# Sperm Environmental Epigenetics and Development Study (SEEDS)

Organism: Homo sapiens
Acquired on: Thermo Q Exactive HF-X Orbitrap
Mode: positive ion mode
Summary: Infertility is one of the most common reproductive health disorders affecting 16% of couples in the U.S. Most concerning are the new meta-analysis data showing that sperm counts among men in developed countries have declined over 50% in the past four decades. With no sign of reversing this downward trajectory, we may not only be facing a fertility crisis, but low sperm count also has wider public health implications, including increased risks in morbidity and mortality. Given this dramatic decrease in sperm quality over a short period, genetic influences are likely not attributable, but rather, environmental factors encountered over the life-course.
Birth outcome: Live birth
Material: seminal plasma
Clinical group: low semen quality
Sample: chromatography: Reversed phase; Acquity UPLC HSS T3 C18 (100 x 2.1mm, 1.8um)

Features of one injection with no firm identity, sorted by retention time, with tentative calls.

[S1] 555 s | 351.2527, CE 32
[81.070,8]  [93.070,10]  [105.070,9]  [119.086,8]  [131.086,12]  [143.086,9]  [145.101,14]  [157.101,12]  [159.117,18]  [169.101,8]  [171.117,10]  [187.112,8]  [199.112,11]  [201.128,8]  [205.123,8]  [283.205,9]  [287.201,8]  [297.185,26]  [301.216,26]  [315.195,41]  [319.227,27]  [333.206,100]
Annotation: Ion formula probably C21H35O4+. Some main peaks are unassigned, so the spectrum may be mixed. The spectrum may be mixed.

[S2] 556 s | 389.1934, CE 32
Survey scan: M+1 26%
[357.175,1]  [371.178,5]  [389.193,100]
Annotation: Ion formula C20H30NaO6+; adduct and structure open. A better scan would help confirm this.

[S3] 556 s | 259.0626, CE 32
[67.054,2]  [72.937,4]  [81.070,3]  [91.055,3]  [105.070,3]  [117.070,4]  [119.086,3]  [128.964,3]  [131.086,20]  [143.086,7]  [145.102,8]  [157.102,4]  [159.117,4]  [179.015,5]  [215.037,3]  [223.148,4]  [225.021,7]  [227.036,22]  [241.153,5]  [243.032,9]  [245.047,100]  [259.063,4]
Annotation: Low-mass fragments fit 143.086 C11H11+, 131.086 C10H11+. The spectrum may be mixed.

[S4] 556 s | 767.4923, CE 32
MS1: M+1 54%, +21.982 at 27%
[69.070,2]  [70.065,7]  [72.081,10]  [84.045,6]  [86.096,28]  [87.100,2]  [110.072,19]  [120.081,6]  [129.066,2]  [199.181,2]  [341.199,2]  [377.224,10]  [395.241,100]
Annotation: Low-mass fragments fit 120.081 C8H10N+, 110.072 C5H8N3+, 86.096 C5H12N+, 84.045 C4H6NO+, 72.081 C4H10N+, 70.065 C4H8N+. Possible markers: 110.072 (histidine immonium), 86.096 (leucine or isoleucine immonium).

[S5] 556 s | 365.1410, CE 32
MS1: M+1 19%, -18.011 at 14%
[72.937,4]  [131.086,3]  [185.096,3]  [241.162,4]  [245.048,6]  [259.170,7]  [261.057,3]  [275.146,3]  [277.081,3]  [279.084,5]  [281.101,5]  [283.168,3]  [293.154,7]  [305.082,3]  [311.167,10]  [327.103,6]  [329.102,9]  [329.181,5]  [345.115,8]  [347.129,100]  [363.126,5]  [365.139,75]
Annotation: Likely iron adduct ion: FeC18H29O4+.

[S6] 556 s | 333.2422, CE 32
[67.054,16][C5H7+]  [81.070,13][C6H9+]  [93.070,13][C7H9+]  [131.086,20][C10H11+]  [143.086,13][C11H11+]  [145.101,21][C11H13+]  [157.101,20][C12H13+]  [159.081,12][C11H11O+]  [159.117,37][C12H15+]  [169.101,20][C13H13+]  [171.116,17][C13H15+]  [183.117,14][C14H15+]  [187.112,23][C13H15O+]  [199.112,28]  [201.127,17][C14H17O+]  [205.123,18][C13H17O2+]  [269.191,12]  [279.174,16]  [287.201,22][C19H27O2+ (C2H6O lost)]  [297.185,62]  [305.210,13]  [315.195,100]
Annotation: Ion formula probably C21H33O3+. The spectrum may be mixed.

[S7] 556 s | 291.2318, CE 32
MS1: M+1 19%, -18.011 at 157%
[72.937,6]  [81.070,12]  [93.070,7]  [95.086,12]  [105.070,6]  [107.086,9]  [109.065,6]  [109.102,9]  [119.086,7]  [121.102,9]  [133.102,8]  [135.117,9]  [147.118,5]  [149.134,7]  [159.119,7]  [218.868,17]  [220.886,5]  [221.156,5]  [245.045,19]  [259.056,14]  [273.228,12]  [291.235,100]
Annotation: Low-mass fragments fit 135.117 C10H15+, 119.086 C9H11+, 109.065 C7H9O+, 107.086 C8H11+, 105.070 C8H9+, 95.086 C7H11+, 93.070 C7H9+, 81.070 C6H9+.

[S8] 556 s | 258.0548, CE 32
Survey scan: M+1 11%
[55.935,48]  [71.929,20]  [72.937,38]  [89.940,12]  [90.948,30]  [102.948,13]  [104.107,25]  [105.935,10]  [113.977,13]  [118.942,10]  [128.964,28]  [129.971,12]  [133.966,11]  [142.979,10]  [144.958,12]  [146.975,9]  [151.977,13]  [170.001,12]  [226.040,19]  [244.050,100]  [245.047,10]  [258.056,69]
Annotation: Reads as inorganic or metal-containing ion.

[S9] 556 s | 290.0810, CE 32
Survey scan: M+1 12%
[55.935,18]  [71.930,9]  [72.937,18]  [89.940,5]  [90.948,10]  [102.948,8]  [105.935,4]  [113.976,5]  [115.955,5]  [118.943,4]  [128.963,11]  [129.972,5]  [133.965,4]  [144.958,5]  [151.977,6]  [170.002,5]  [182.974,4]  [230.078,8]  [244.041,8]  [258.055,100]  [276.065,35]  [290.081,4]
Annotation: Likely iron adduct ion: FeC11H22O5+.

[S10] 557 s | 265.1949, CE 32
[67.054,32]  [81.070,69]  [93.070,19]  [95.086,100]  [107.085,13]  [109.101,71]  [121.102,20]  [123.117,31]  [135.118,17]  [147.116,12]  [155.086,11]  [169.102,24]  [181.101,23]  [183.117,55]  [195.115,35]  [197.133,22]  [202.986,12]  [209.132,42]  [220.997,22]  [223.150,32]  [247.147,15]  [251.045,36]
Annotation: Ranked ion formulas (unconfirmed): C20H25+, score 0.80. If C20H25+: main product ions: 209.132 C16H17+, 197.133 C15H17+, 183.117 C14H15+, 181.101 C14H13+, 169.102 C13H13+, 155.086 C12H11+, 147.116 C11H15+, 135.118 C10H15+, 123.117 C9H15+, 121.102 C9H13+, 109.101 C8H13+, 107.085 C8H11+, 95.086 C7H11+, 93.070 C7H9+, 81.070 C6H9+, 67.054 C5H7+. Neutral losses: C4H8 to 209.132. The spectrum may be mixed.

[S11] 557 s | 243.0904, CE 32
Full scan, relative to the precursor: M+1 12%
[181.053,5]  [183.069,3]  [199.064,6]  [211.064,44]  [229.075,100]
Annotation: Reads as metal adduct ion.

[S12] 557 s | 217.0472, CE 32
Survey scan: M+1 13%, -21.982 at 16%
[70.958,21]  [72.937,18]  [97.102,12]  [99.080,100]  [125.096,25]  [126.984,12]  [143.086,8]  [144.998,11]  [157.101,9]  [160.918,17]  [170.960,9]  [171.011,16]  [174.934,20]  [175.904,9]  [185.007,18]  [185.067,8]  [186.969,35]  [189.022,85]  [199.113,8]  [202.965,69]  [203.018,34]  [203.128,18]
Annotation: Ion formula probably C10H10NaO4+. Another ion of the same compound would help confirm this.

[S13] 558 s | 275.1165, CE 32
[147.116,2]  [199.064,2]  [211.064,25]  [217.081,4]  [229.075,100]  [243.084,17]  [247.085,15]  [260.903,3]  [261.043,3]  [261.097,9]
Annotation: Reads as metal adduct ion. The spectrum may be mixed.

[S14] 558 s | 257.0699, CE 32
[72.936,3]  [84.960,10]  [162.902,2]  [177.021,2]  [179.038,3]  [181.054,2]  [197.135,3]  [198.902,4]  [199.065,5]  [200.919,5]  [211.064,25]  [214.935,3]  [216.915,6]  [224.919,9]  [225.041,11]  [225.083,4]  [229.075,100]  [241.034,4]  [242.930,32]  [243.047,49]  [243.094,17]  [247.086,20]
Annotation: Neutral losses: CO to 229.075. The spectrum may be mixed.

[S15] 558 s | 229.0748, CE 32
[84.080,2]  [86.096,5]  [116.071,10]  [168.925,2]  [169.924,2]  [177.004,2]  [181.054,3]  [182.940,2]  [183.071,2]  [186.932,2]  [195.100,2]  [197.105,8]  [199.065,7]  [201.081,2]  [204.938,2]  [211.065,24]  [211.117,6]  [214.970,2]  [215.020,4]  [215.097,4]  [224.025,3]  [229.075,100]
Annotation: Neutral losses: H2O to 211.065, CH2O to 199.065. Low-mass fragments fit 116.071 C5H10NO2+, 86.096 C5H12N+, 84.080 C5H10N+. Possible markers: 86.096 (leucine or isoleucine immonium). The spectrum may be mixed.

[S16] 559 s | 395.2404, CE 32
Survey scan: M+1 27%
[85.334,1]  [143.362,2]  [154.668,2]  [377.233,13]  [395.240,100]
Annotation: Ion formula C20H36NaO6+; adduct and structure open. A better scan would help confirm this.

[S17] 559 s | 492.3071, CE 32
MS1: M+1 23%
[64.938,2]  [83.060,3][C4H7N2+]  [86.096,3][C5H12N+]  [93.045,2][C5H5N2+]  [95.060,4][C5H7N2+]  [110.071,40][C5H8N3+]  [112.087,3][C5H10N3+]  [156.076,11][C6H10N3O2+]  [201.124,3][C9H17N2O3+]  [428.291,2][C25H38N3O3+ (CH2O2 + H2O lost)]  [446.302,27][C25H40N3O4+ (CH2O2 lost)]  [448.324,2]  [492.307,100][C26H42N3O6+ (precursor)]
Annotation: C26H42N3O6+; most likely C26H41N3O6 as [M+H]+. No structure assigned.
Structure candidates for C26H41N3O6 [M+H]+, most likely first: CCCCCC(O)C=CC1C(O)CC(=O)C1CCCCCCC(=O)NC(Cc1cnc[nH]1)C(=O)O (in silico): 13%; CCCCCC(O)C=CC1C2CC(OO2)C1CCCCCCC(=O)NC(Cc1cnc[nH]1)C(=O)O (in silico): 3%; none of these: 84%

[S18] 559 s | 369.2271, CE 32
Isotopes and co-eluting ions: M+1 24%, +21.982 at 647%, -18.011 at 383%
[81.070,20][C6H9+]  [93.070,11][C7H9+]  [109.064,19][C7H9O+]  [131.086,10][C10H11+]  [135.117,11][C10H15+]  [147.117,11][C11H15+]  [159.116,11]  [161.133,12][C12H17+]  [169.102,37][C13H13+]  [185.096,9][C13H13O+]  [187.112,36][C13H15O+]  [191.105,11]  [201.127,13][C14H17O+]  [205.123,100][C13H17O2+]  [213.128,11]  [217.121,13]  [231.138,9]  [279.174,11][C20H23O+ (H10O5 lost)]  [297.183,38]  [315.195,93][C20H27O3+ (3 H2O lost)]  [333.207,58][C20H29O4+ (2 H2O lost)]  [351.230,25]
Annotation: C20H33O6+; most likely C20H32O6 as [M+H]+. No structure assigned.

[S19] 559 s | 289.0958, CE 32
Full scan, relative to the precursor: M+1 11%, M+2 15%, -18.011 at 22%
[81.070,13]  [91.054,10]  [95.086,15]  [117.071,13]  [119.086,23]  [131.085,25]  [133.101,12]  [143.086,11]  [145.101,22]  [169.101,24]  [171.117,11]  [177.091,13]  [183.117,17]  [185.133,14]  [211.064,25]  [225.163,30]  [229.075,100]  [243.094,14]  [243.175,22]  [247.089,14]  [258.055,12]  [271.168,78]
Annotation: Neutral losses: CH5N to 258.055, C2H4O2 to 229.075. Low-mass fragments fit 169.101 C13H13+, 143.086 C11H11+, 133.101 C10H13+, 131.085 C10H11+, 119.086 C9H11+, 117.071 C9H9+, 95.086 C7H11+, 91.054 C7H7+, 81.070 C6H9+.

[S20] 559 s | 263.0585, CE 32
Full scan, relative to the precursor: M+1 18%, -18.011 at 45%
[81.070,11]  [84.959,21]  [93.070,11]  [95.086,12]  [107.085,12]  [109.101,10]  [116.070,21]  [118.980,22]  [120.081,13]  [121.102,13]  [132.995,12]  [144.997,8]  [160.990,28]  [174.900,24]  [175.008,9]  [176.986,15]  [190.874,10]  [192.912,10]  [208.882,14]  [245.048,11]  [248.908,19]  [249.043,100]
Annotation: Ranked ion formulas (unconfirmed): C13H12ClN2O2+, score 0.15. Neutral losses: H2O to 245.048. Low-mass fragments fit 121.102 C9H13+, 120.081 C8H10N+, 109.101 C8H13+, 107.085 C8H11+, 95.086 C7H11+, 93.070 C7H9+, 81.070 C6H9+.

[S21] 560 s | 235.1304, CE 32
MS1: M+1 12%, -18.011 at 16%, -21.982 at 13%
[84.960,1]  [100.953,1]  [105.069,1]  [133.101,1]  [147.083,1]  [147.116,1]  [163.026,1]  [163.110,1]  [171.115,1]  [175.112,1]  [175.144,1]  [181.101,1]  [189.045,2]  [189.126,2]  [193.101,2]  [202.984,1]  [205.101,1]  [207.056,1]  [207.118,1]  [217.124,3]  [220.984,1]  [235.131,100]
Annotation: Ion formula probably C12H20NaO3+. A better scan would help confirm this.

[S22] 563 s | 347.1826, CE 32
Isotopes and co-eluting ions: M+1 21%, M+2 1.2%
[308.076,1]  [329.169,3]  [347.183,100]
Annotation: Ion formula probably C18H28NaO5+. A better scan would help confirm this.
